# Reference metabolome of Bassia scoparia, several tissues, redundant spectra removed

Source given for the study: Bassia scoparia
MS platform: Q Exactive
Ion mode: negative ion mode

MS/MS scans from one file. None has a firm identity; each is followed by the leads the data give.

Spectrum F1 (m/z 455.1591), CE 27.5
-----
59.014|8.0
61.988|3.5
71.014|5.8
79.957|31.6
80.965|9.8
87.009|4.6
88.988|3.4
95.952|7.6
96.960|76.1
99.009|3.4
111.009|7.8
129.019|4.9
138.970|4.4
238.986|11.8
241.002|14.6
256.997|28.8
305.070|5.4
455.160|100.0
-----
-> Small ions: 129.019 C5H5O4-, 111.009 C5H3O3-, 87.009 C3H3O3-, 71.014 C3H3O2-, 59.014 C2H3O2-. Ranked ion formulas (unconfirmed): C18H31O11S-, score 0.24. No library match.

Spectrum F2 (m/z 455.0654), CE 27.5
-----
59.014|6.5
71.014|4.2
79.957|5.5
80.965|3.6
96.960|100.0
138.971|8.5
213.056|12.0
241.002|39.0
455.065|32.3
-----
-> Tentative composition C19H19O11S-.
Annotated peaks: 59.014: C2H3O2-; 71.014: C3H3O2-; 96.960: HO4S-; 138.971: C2H3O5S-; 213.056: C13H9O3-; 241.002: C6H9O8S-; 455.065: C19H19O11S- (precursor)

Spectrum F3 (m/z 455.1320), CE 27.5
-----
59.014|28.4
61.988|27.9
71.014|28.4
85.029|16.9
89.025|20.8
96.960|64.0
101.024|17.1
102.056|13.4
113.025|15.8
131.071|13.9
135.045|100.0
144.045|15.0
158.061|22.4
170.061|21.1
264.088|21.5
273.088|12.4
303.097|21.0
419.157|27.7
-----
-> Precursor loses HCl to 419.157. Small ions: 144.045 C9H6NO-, 131.071 C6H11O3-, 113.025 C5H5O3-, 102.056 C4H8NO2-, 101.024 C4H5O3-, 89.025 C3H5O3-, 85.029 C4H5O2-, 71.014 C3H3O2-, 59.014 C2H3O2-. Commonly read as 113.025 (hexuronic acid or hexose fragment), 89.025 (lactate), though other structures fit. Ranked ion formulas (unconfirmed): C20H27N2O6S2-, score 0.47. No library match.
